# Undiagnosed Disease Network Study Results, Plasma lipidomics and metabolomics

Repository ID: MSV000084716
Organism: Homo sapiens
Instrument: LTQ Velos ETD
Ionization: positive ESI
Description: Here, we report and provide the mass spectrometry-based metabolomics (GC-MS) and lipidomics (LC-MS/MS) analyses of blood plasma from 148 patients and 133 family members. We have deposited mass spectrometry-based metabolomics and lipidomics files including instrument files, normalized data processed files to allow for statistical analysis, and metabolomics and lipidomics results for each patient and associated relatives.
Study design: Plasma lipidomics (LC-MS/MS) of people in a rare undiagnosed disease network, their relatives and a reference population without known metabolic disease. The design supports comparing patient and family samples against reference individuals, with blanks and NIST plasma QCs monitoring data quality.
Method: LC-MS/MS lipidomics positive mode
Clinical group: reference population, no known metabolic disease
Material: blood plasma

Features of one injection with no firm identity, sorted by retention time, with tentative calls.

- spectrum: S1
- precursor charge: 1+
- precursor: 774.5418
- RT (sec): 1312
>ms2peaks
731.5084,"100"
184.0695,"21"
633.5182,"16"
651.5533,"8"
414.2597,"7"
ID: Ion formula probably C43H78NNaO7P+. A better scan would help confirm this. Much of the strong signal is not assigned to this ion.

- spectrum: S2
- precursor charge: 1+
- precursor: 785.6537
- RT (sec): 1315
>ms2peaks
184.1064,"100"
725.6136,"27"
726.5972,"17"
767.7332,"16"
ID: The ion is C45H90N2O6P+. A better scan would help confirm this. Much of the strong signal is not assigned to this ion.

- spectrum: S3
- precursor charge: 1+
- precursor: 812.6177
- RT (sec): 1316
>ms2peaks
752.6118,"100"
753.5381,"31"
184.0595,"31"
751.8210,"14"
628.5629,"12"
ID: Ion formula probably C46H87NO8P+. A better scan would help confirm this.
Assigned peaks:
- m/z 752.6118 C45H85O6P+•

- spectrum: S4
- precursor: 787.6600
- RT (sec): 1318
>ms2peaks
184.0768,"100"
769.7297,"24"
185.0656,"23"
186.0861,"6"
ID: Probably SM 40:2;O2, C45H89N2O6P, as [M+H]+. What was isolated is the M+2 isotope of that ion.

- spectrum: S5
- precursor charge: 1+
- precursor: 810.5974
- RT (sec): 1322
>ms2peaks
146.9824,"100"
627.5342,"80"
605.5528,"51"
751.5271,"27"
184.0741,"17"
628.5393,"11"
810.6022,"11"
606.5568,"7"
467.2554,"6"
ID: The ion is C44H86NNaO8P+. A better scan would help confirm this.
Assigned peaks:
- m/z 146.9824 C2H5NaO4P+
- m/z 467.2554 C23H41NaO6P+
- m/z 605.5528 C39H73O4+
- m/z 751.5271 C41H77NaO8P+ (loss of C3H9N)
- m/z 810.6022 C44H86NNaO8P+ precursor

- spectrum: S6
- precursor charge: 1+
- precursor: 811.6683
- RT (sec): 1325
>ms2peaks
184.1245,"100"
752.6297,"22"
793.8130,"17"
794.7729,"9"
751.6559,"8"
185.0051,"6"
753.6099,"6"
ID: A weak lead: SM 40:0;O2, C45H93N2O6P, [M+Na]+. A better scan would help confirm this.
Assigned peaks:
- m/z 752.6297 C43H88NNaO5P+ (loss of C2H5NO)

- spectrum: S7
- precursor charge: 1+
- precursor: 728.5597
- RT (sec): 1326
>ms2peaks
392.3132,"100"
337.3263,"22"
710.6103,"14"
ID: Ion formula probably C41H79NO7P+. A better scan would help confirm this.

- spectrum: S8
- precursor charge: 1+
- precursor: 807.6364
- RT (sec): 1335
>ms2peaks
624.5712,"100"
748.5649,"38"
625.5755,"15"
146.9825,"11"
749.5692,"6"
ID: A weak lead: SM 40:2;O2, C45H89N2O6P, [M+Na]+.
Assigned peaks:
- m/z 146.9825 C2H5NaO4P+
- m/z 748.5649 C42H80NNaO6P+ (loss of C3H9N)

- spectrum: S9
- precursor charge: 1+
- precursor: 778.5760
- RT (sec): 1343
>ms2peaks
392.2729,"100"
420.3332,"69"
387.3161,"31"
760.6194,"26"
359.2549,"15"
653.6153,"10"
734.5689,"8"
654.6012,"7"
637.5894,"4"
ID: The ion is C45H81NO7P+. A better scan would help confirm this.

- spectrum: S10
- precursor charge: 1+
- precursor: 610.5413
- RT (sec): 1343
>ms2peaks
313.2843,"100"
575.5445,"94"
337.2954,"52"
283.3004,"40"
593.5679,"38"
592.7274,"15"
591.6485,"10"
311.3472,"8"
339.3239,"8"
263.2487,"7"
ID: The ion is C37H72NO5+. A better scan would help confirm this. Much of the strong signal is not assigned to this ion.

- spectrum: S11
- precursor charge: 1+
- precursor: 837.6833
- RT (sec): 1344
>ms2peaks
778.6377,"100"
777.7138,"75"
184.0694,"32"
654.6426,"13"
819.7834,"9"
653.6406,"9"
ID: Ion formula probably C49H94N2O6P+. A better scan would help confirm this.

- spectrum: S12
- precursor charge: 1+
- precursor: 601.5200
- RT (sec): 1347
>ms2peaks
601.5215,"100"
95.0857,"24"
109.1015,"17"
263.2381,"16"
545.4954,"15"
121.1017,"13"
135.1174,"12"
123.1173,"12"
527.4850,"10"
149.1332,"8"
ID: Ion formula probably C39H69O4+.
Assigned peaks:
- m/z 95.0857 C7H11+
- m/z 109.1015 C8H13+
- m/z 121.1017 C9H13+
- m/z 123.1173 C9H15+
- m/z 135.1174 C10H15+
- m/z 149.1332 C11H17+
- m/z 263.2381 C18H31O+
- m/z 527.4850 C36H63O2+ (loss of C3H6O2)
- m/z 545.4954 C36H65O3+ (loss of C3H4O)
- m/z 601.5215 C39H69O4+ precursor

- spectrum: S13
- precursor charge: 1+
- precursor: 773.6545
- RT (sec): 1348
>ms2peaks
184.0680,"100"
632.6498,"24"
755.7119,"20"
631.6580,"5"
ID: The ion is C44H90N2O6P+. A better scan would help confirm this.

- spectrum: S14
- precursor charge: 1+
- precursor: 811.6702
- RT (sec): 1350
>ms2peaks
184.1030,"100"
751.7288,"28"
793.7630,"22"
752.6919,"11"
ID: Ion formula probably C47H92N2O6P+. A better scan would help confirm this.

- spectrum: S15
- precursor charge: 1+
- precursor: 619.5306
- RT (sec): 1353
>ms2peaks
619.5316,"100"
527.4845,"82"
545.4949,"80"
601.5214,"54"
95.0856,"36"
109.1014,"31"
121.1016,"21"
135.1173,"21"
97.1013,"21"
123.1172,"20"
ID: C39H71O5+; most likely C39H70O5 as [M+H]+. No structure assigned.
Assigned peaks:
- m/z 95.0856 C7H11+
- m/z 97.1013 C7H13+
- m/z 109.1014 C8H13+
- m/z 121.1016 C9H13+
- m/z 123.1172 C9H15+
- m/z 135.1173 C10H15+
- m/z 527.4845 C36H63O2+ (loss of C3H8O3)
- m/z 545.4949 C36H65O3+ (loss of C3H6O2)
- m/z 601.5214 C39H69O4+ (loss of H2O)
- m/z 619.5316 C39H71O5+ precursor

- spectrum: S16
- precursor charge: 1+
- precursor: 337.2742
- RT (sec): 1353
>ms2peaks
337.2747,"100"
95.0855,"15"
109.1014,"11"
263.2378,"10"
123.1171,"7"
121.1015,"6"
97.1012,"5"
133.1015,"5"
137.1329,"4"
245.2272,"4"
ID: A weak lead: MG 18:2, C21H38O4, [M+H-H2O]+.
Assigned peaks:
- m/z 95.0855 C7H11+
- m/z 97.1012 C7H13+
- m/z 109.1014 C8H13+
- m/z 121.1015 C9H13+
- m/z 123.1171 C9H15+
- m/z 133.1015 C10H13+
- m/z 137.1329 C10H17+
- m/z 245.2272 C18H29+ (loss of C3H8O3)
- m/z 263.2378 C18H31O+ (loss of C3H6O2)
- m/z 337.2747 C21H37O3+ precursor

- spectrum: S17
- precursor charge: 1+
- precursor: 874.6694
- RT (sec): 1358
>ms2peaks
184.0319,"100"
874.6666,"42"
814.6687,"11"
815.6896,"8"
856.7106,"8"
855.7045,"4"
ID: Probably PC O-44:7, C52H92NO7P, as [M+H]+. A better scan would help confirm this.

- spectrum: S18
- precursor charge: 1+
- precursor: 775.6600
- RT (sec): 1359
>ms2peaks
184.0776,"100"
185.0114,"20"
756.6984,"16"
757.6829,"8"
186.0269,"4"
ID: Ion formula probably C44H90N2O6P+. What was isolated is the M+2 isotope of that ion.

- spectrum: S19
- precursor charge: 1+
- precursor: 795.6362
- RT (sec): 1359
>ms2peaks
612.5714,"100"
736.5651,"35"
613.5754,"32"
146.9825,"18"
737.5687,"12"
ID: C44H89N2NaO6P+; most likely C44H89N2O6P as [M+Na]+. No structure assigned. Likely class: Sphingolipids.
Assigned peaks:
- m/z 146.9825 C2H5NaO4P+
- m/z 736.5651 C41H80NNaO6P+ (loss of C3H9N)

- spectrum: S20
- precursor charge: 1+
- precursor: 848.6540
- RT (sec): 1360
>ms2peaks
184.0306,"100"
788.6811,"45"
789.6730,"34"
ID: C50H91NO7P+; most likely C50H90NO7P as [M+H]+. No structure assigned. A better scan would help confirm this.

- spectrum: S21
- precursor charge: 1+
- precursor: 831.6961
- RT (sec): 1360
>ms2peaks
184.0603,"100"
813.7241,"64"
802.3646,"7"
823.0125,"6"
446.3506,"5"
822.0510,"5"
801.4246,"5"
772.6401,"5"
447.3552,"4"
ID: Ion formula probably C47H96N2O7P+. A better scan would help confirm this.
Assigned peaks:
- m/z 184.0603 C8H10NO4+

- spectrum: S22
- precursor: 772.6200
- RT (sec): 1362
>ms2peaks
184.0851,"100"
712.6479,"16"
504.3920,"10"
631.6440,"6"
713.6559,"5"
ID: Ion formula probably C44H87NO7P+.

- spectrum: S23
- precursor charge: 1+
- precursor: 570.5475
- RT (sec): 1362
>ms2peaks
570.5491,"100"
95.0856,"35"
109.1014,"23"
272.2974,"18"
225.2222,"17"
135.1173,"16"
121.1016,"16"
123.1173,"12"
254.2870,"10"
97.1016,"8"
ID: Ion formula probably C35H72NO4+. A better scan would help confirm this.
Assigned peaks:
- m/z 95.0856 C7H11+
- m/z 97.1016 C7H13+
- m/z 109.1014 C8H13+
- m/z 121.1016 C9H13+
- m/z 123.1173 C9H15+
- m/z 135.1173 C10H15+
- m/z 225.2222 C15H29O+
- m/z 570.5491 C35H72NO4+ precursor

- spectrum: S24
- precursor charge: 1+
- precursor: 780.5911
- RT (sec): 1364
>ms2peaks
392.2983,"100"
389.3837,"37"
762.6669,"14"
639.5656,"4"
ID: Ion formula probably C45H83NO7P+.

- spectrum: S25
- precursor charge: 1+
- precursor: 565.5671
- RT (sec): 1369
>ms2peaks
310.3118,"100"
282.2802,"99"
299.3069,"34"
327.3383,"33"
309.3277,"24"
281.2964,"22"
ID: Likely N-[2-(hexadecanoylamino)ethyl]octadecanamide, CCCCCCCCCCCCCCCCCC(=O)NCCNC(=O)CCCCCCCCCCCCCCC or a close isomer (C36H72N2O2, [M+H]+). Likely class: Fatty Acyls.
Ranked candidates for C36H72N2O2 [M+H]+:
- 73% N-[2-(hexadecanoylamino)ethyl]octadecanamide, CCCCCCCCCCCCCCCCCC(=O)NCCNC(=O)CCCCCCCCCCCCCCC
- 27% other
Assigned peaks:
- m/z 281.2964 C18H37N2+
- m/z 282.2802 C18H36NO+
- m/z 299.3069 C18H39N2O+
- m/z 309.3277 C20H41N2+
- m/z 310.3118 C20H40NO+
- m/z 327.3383 C20H43N2O+

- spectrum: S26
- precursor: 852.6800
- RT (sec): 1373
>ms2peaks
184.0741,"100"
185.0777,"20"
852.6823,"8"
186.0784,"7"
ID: A weak lead: PC O-42:5, C50H92NO7P, [M+H]+. What was isolated is the M+2 isotope of that ion.

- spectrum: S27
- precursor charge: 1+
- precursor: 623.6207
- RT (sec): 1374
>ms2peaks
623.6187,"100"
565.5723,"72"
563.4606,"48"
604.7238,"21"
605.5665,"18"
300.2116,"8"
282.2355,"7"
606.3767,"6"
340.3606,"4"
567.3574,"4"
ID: Likely inorganic or metal-containing ion. A better scan would help confirm this.

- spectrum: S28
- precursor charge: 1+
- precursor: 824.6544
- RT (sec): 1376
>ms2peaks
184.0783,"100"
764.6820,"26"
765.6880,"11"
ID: Ion formula probably C48H91NO7P+. Much of the strong signal is not assigned to this ion.

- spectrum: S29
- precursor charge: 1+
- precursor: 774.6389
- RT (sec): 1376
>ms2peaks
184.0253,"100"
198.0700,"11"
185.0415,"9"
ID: Ion formula probably C44H89NO7P+. A better scan would help confirm this.

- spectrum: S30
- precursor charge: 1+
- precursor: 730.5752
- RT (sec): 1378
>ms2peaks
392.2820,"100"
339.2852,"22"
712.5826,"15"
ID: The ion is C41H81NO7P+. Likely class: Glycerophospholipids. A better scan would help confirm this.
Assigned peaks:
- m/z 392.2820 C23H38NO4+

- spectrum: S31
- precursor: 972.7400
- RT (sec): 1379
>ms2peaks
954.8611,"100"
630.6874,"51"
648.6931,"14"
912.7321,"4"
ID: The ion is C54H102NO13+. A better scan would help confirm this. Much of the strong signal is not assigned to this ion.

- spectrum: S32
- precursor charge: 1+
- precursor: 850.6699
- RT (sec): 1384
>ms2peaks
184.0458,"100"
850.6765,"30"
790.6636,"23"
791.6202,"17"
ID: Ion formula probably C50H93NO7P+. A better scan would help confirm this.

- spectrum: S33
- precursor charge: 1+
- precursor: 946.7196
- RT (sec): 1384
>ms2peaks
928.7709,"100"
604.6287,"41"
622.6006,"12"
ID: The ion is C52H100NO13+. A better scan would help confirm this. Much of the strong signal is not assigned to this ion.

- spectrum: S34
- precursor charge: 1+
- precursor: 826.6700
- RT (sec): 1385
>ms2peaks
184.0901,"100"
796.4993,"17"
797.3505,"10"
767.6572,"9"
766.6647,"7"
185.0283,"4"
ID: Ion formula probably C48H93NO7P+. A better scan would help confirm this.
